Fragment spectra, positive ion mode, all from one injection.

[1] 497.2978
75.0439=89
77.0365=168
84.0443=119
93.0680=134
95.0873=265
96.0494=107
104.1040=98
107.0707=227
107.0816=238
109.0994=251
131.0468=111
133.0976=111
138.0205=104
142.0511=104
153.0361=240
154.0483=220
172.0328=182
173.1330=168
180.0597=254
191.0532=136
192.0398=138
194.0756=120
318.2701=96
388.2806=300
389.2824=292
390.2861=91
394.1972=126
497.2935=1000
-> Low-mass fragments fit 173.1330 C13H17+, 84.0443 C4H6NO+, 75.0439 C3H7O2+. No formula scored well. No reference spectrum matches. Eluted at 244 s.

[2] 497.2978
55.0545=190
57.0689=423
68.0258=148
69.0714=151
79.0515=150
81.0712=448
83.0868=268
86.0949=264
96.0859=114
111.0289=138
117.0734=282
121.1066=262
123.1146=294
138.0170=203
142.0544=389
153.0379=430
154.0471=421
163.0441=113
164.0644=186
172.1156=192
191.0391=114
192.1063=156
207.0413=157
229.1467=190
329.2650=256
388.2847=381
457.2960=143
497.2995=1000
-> Low-mass fragments fit 86.0949 C5H12N+, 83.0868 C6H11+, 81.0712 C6H9+, 57.0689 C4H9+, 55.0545 C4H7+. No formula scored well. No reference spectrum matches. Eluted at 245 s.

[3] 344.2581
55.0181=47 <C3H3O+>
55.0543=574 <C4H7+>
56.0580=51
57.0324=45 <C3H5O+>
67.0543=1000 <C5H7+>
69.0353=53
69.0695=361 <C5H9+>
70.0752=45
79.0546=139 <C6H7+>
81.0704=398 <C6H9+>
82.0724=49
83.0843=96 <C6H11+>
91.0555=221 <C7H7+>
93.0694=199 <C7H9+>
94.0644=79 <C6H8N+>
95.0499=361 <C6H7O+>
95.0865=201 <C7H11+>
96.0508=63
105.0688=93 <C8H9+>
107.0864=61 <C8H11+>
109.0668=134
109.1018=130 <C8H13+>
119.0847=43 <C9H11+>
122.0608=137 <C7H8NO+>
123.1175=79 <C9H15+>
124.0779=44
126.0560=58 <C6H8NO2+>
145.0882=52
-> Likely formula C22H33NO2 ([M+H]+, ion C22H34NO2+). (p = 0.86). Eluted at 245 s.

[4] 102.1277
50.0136=106
51.0212=103
58.0657=1000 <C3H8N+ (C3H8 lost)>
75.0198=129
-> Likely Triethylamine, CCN(CC)CC (C6H15N, [M+H]+). Likely class: Organonitrogen compounds. (p = 0.76). Eluted at 245 s.
Possible structures for C6H15N [M+H]+ (probability): Triethylamine, CCN(CC)CC: 0.76; not listed: 0.24

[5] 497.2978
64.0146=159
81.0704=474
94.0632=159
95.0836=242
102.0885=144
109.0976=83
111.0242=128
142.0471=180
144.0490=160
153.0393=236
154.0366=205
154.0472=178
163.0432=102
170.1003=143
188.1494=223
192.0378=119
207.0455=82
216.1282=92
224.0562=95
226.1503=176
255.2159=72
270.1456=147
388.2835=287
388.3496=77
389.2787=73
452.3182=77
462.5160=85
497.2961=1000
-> Low-mass fragments fit 81.0704 C6H9+. No formula scored well. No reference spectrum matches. Eluted at 245 s.

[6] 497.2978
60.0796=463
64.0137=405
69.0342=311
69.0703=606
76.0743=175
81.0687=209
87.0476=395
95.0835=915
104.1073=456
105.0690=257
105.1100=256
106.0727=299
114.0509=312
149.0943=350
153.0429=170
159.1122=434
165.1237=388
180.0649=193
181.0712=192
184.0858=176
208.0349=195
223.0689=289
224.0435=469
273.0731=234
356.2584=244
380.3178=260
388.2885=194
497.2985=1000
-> Low-mass fragments fit 104.1073 C5H14NO+, 76.0743 C3H10NO+, 69.0703 C5H9+, 60.0796 C3H10N+. No formula scored well. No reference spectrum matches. Eluted at 246 s.

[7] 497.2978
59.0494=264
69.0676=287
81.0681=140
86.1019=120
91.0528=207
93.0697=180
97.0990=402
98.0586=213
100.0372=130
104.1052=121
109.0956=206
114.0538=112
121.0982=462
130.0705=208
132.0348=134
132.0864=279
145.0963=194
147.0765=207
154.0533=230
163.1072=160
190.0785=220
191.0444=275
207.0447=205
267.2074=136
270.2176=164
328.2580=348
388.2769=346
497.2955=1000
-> Low-mass fragments fit 145.0963 C6H13N2O2+, 93.0697 C7H9+, 59.0494 C3H7O+. No formula scored well. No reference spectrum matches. Eluted at 246 s.

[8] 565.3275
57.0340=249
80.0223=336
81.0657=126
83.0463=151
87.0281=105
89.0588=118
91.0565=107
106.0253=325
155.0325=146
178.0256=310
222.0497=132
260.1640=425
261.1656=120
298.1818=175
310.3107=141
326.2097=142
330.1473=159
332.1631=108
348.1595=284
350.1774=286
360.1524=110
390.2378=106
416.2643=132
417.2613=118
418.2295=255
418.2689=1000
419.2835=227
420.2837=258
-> Low-mass fragments fit 89.0588 C4H9O2+, 57.0340 C3H5O+. No formula scored well. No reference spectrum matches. Eluted at 246 s.

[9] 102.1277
51.0216=887
58.0649=1000 <C3H8N+ (C3H8 lost)>
59.0718=380
75.0221=49
-> Likely formula C6H15N ([M+H]+, ion C6H16N+). (p = 0.87). Eluted at 246 s.
Possible structures (probability): Triethylamine, CCN(CC)CC as [M+H]+: 0.30; trimethyl(propyl)azanium, CCC[N+](C)(C)C as [M]+: 0.20; N,N-dimethylbutylamine, CCCCN(C)C as [M+H]+: 0.05; not listed: 0.45

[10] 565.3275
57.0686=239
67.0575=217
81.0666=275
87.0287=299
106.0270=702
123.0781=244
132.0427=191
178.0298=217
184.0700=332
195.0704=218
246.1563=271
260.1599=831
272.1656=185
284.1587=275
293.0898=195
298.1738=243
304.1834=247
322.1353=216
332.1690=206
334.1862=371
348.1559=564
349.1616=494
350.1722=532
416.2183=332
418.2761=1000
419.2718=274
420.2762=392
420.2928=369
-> Mass differences fit C6H10O4 to 419.2718. Low-mass fragments fit 57.0686 C4H9+. No formula scored well. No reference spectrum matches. Eluted at 246 s.

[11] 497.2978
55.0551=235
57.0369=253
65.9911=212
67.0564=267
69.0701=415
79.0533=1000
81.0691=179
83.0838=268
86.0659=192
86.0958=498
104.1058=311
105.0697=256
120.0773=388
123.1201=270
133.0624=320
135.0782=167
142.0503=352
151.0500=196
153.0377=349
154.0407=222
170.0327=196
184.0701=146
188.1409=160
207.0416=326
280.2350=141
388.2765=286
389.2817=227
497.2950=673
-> Low-mass fragments fit 105.0697 C8H9+, 104.1058 C5H14NO+, 86.0958 C5H12N+, 69.0701 C5H9+, 55.0551 C4H7+. No formula scored well. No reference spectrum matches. Eluted at 247 s.

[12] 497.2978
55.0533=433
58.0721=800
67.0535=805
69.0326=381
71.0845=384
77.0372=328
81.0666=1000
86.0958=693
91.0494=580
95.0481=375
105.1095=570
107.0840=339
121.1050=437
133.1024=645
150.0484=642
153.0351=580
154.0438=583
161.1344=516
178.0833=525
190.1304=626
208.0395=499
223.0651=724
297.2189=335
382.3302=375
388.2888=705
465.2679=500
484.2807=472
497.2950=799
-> Low-mass fragments fit 86.0958 C5H12N+, 71.0845 C5H11+, 55.0533 C4H7+. No formula scored well. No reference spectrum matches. Eluted at 247 s.

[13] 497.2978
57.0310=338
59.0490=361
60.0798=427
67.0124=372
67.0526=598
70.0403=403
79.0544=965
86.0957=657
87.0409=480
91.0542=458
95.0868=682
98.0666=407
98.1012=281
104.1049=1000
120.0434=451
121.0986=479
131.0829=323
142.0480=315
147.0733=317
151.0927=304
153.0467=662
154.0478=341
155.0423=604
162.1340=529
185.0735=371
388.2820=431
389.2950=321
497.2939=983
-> Low-mass fragments fit 95.0868 C7H11+, 91.0542 C7H7+, 86.0957 C5H12N+, 79.0544 C6H7+, 60.0798 C3H10N+, 59.0490 C3H7O+. No formula scored well. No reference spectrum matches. Eluted at 247 s.

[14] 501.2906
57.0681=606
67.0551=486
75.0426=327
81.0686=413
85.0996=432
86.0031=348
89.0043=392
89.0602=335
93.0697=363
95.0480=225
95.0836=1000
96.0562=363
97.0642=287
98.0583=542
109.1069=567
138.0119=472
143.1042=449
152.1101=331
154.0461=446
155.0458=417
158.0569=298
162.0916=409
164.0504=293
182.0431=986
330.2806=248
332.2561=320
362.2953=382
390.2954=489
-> Low-mass fragments fit 93.0697 C7H9+, 89.0602 C4H9O2+, 85.0996 C6H13+, 75.0426 C3H7O2+, 67.0551 C5H7+. No formula scored well. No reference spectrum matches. Eluted at 255 s.

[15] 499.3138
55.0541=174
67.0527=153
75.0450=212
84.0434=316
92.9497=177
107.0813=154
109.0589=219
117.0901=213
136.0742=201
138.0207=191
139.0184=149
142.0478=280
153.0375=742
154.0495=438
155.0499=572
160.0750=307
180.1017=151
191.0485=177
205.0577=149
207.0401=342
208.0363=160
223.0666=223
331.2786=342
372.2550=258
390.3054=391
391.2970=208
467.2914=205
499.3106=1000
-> Mass differences fit CH4O to 467.2914. Low-mass fragments fit 75.0450 C3H7O2+, 55.0541 C4H7+. No formula scored well. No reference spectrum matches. Eluted at 256 s.

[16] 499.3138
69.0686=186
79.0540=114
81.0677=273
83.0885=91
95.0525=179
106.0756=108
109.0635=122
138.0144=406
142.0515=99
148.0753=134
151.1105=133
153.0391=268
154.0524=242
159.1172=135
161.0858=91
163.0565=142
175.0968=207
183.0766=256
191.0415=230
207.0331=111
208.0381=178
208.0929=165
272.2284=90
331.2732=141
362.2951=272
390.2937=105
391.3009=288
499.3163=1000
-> Low-mass fragments fit 159.1172 C12H15+, 79.0540 C6H7+, 69.0686 C5H9+. No formula scored well. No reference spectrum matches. Eluted at 256 s.

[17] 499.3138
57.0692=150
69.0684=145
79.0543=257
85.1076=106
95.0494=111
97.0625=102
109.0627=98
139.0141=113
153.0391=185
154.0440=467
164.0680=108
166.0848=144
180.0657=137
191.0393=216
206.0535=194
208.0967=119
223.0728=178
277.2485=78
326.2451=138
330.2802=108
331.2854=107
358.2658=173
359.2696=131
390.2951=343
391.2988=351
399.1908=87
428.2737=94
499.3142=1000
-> Low-mass fragments fit 79.0543 C6H7+, 69.0684 C5H9+, 57.0692 C4H9+. No formula scored well. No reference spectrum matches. Eluted at 257 s.

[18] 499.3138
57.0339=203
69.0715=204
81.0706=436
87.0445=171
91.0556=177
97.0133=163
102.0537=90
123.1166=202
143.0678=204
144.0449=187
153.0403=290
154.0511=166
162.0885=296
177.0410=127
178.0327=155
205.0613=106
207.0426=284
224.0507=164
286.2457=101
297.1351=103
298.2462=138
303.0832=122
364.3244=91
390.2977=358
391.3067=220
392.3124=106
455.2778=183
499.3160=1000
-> Low-mass fragments fit 123.1166 C9H15+, 102.0537 C4H8NO2+, 87.0445 C4H7O2+, 81.0706 C6H9+, 57.0339 C3H5O+. No formula scored well. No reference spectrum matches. Eluted at 258 s.

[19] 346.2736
55.0547=717 <C4H7+>
57.0358=138
57.0698=206 <C4H9+>
65.0378=93 <C5H5+>
67.0544=1000 <C5H7+>
68.0586=241
69.0697=638 <C5H9+>
72.0889=217
77.0400=122
79.0544=195 <C6H7+>
81.0715=726
83.0863=469 <C6H11+>
91.0565=224
94.0658=619 <C6H8N+>
95.0506=627
95.0852=361 <C7H11+>
97.0657=506 <C6H9O+>
98.0707=114
107.0862=174 <C8H11+>
109.0636=532 <C7H9O+>
109.1062=124
110.0639=82
122.0622=382
123.1139=113
124.0729=136
127.0665=93
139.0937=85
300.6712=97
-> Best ion formula, uncertain: C22H36NO2+. (p = 0.65). Eluted at 258 s.

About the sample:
Organism listed for the study: Marine sponges, algae and tunicates
Preparation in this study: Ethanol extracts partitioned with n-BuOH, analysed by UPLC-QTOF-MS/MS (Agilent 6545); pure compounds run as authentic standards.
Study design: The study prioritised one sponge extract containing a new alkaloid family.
Material: marine sponge n-BuOH extract
Extract: n-BuOH partition of EtOH extract
Method: UPLC-QTOF MS/MS, Agilent 6545
Dataset: Marine Specimens Lab
